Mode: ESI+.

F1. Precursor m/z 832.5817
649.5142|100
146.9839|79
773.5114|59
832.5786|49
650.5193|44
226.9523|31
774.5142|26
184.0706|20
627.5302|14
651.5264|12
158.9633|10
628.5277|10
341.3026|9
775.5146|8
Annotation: Ion formula probably C46H84NNaO8P+. RT 9.6 min.
Peak assignments: m/z 341.3026 C21H41O3+ | m/z 773.5114 C43H75NaO8P+ (loss of C3H9N) | m/z 832.5786 C46H84NNaO8P+ precursor

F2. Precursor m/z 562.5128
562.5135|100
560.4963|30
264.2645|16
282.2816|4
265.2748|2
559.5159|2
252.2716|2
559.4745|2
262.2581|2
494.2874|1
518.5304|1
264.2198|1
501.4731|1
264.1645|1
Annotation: Ion formula probably C36H68NO3+. This scan alone may not settle the call. RT 9.6 min.

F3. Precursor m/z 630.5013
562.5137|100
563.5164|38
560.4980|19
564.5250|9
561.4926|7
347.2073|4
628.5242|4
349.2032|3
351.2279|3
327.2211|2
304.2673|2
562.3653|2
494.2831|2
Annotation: Likely inorganic or metal-containing ion. RT 9.6 min.

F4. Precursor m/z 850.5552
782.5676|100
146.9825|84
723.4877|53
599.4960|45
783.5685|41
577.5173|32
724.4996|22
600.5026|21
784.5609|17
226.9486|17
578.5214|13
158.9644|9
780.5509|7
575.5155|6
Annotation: Ion formula probably C45H82NNaO10P+. Another ion of the same compound would help confirm this. RT 9.6 min.

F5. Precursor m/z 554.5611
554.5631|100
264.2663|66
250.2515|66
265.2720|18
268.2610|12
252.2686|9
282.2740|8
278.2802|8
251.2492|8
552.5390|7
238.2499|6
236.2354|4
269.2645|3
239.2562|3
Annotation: Tentative formulas, best first: C39H72N+ 0.19. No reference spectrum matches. RT 9.7 min.

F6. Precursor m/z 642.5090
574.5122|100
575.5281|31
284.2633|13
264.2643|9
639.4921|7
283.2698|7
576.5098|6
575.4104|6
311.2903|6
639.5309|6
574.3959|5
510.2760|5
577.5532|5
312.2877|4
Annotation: Likely inorganic or metal-containing ion. This scan alone may not settle the call. RT 9.7 min.

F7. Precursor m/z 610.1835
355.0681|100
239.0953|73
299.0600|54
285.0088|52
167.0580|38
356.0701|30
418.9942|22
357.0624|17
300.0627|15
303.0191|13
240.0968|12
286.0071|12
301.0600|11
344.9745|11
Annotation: Likely siloxane background ion. RT 9.8 min.

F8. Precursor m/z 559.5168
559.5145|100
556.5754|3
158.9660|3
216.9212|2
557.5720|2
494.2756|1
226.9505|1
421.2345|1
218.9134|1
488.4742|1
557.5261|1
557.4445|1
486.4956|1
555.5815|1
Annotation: Likely inorganic or metal-containing ion. This scan alone may not settle the call. RT 9.8 min.

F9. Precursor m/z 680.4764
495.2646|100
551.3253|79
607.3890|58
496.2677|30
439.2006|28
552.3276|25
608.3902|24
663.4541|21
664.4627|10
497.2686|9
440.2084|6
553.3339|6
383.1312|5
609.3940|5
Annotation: Ion formula probably C42H67NO4P+. Class: Organic phosphoric acids and derivatives. RT 9.9 min.
Peak assignments: m/z 439.2006 C26H32O4P+ | m/z 495.2646 C30H40O4P+ | m/z 551.3253 C34H48O4P+ | m/z 607.3890 C38H56O4P+ (loss of C4H11N) | m/z 663.4541 C42H64O4P+ (loss of NH3)

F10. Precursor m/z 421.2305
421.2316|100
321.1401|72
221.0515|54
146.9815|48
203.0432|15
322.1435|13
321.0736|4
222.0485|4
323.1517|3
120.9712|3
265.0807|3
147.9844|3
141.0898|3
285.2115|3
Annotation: Likely formula C18H39O7P ([M+Na]+, ion C18H39NaO7P+). RT 9.9 min.

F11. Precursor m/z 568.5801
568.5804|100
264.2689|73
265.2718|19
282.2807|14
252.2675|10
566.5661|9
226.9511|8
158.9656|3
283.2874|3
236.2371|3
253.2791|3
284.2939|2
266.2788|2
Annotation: Likely inorganic or metal-containing ion. This scan alone may not settle the call. RT 10.1 min.

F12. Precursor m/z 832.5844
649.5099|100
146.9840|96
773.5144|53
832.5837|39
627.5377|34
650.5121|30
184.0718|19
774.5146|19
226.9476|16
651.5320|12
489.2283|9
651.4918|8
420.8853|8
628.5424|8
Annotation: Ion formula probably C46H84NNaO8P+. RT 10.1 min.
Peak assignments: m/z 146.9840 C4H4O4P+ | m/z 773.5144 C43H75NaO8P+ (loss of C3H9N) | m/z 832.5837 C46H84NNaO8P+ precursor

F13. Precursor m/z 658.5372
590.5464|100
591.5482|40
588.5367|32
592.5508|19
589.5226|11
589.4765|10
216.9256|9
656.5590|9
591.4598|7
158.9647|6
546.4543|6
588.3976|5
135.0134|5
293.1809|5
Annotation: Likely inorganic or metal-containing ion. RT 10.2 min.

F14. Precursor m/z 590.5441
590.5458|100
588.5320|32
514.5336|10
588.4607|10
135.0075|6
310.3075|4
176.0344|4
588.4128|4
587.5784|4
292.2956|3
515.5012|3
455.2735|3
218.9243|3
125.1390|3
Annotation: Likely inorganic or metal-containing ion. This scan alone may not settle the call. RT 10.2 min.

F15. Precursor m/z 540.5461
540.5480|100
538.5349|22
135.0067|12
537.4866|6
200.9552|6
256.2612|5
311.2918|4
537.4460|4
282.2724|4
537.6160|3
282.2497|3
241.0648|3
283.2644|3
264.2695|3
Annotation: Likely inorganic or metal-containing ion. This scan alone may not settle the call. RT 10.2 min.

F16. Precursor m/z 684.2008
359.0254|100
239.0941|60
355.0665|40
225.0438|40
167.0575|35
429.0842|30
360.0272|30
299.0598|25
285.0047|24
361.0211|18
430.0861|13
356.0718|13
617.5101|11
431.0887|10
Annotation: Likely siloxane background ion. RT 10.3 min.

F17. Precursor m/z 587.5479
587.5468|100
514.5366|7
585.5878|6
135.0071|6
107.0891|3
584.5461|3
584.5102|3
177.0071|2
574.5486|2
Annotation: Likely inorganic or metal-containing ion. This scan alone may not settle the call. RT 10.6 min.

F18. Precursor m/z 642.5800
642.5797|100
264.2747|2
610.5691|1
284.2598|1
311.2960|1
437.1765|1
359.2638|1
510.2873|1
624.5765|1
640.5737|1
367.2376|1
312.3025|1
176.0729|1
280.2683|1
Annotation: Ion formula probably C42H76NO3+. This scan alone may not settle the call. RT 10.6 min.

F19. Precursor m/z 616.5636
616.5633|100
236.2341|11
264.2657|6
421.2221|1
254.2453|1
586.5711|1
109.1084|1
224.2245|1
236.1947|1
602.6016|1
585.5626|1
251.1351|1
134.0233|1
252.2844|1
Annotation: Ion formula probably C40H74NO3+. This scan alone may not settle the call. RT 10.6 min.

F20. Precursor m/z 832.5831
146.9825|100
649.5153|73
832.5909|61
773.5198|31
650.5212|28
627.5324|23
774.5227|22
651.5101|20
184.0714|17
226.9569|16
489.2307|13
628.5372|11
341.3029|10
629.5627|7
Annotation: Ion formula probably C46H84NNaO8P+. Class: Glycerophospholipids. RT 10.7 min.
Peak assignments: m/z 146.9825 C2H5NaO4P+ | m/z 341.3029 C21H41O3+ | m/z 832.5909 C46H84NNaO8P+ precursor

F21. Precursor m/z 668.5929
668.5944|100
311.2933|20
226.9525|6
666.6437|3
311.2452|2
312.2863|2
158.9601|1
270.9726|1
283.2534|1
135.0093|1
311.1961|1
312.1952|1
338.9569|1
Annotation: Tentatively the lipid Cer 44:6;O2 (C44H77NO3, [M+H]+). This scan alone may not settle the call. RT 10.7 min.
Peak assignments: m/z 311.2933 C20H39O2+ | m/z 312.1952 C20H26NO2+ | m/z 668.5944 C44H78NO3+ precursor

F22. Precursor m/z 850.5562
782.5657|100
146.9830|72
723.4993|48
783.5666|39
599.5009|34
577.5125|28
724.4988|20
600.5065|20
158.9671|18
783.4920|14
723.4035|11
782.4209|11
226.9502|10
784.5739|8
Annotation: Ion formula probably C45H82NNaO10P+. Another ion of the same compound would help confirm this. RT 10.7 min.

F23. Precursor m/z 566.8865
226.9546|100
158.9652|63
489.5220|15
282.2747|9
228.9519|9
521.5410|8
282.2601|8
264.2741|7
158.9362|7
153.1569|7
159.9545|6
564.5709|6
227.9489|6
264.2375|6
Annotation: Likely salt cluster ion: C8O8F12Na5+. RT 10.9 min.

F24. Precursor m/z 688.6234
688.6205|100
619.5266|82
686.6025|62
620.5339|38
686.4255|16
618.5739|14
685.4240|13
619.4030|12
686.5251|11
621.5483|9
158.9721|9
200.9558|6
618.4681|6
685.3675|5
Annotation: Ion formula probably C42H83NNaO4+. Another ion of the same compound would help confirm this. RT 10.9 min.

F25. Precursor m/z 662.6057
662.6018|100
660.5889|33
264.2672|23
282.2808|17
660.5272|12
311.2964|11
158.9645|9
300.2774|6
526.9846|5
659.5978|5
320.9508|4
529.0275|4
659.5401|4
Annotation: Tentative formulas, best first: C42H80NO4+ 0.47. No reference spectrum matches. RT 11.0 min.

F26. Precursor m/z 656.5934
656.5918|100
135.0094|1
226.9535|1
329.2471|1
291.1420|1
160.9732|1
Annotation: Ion formula probably C41H79NNaO3+. Another ion of the same compound would help confirm this. RT 11.0 min.

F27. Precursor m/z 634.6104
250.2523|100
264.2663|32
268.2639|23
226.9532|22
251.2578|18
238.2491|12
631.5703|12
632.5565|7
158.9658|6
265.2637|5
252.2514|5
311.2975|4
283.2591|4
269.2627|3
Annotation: Likely formula C41H79NO3 ([M+H]+, ion C41H80NO3+). This scan alone may not settle the call. RT 11.0 min.
Peak assignments: m/z 250.2523 C17H32N+ | m/z 264.2663 C18H34N+ | m/z 268.2639 C17H34NO+

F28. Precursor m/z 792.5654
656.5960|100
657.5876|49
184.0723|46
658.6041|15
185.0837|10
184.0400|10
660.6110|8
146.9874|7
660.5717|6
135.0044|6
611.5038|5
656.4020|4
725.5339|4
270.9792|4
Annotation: Ion formula probably C42H83NO10P+. This scan alone may not settle the call. RT 11.0 min.
Peak assignments: m/z 184.0400 C11H6NO2+ | m/z 184.0723 C5H15NO4P+ | m/z 725.5339 C38H78O10P+ (loss of C4H5N)

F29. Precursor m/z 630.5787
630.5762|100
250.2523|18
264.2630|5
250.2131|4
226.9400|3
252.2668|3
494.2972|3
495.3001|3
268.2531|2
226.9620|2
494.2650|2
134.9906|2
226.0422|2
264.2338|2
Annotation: Tentatively the lipid Cer 39:1;O2 (C39H77NO3, [M+Na]+). This scan alone may not settle the call. RT 11.1 min.
Peak assignments: m/z 250.2131 C14H29NNaO+ | m/z 252.2668 C17H34N+ | m/z 264.2338 C17H30NO+ | m/z 630.5762 C39H77NNaO3+ precursor

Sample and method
Source given for the study: animalia
Mass spectrometer: maXis
Preparation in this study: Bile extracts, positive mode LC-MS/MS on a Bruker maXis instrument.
Material: bile
Method: positive mode LC-MS/MS, maXis
Title: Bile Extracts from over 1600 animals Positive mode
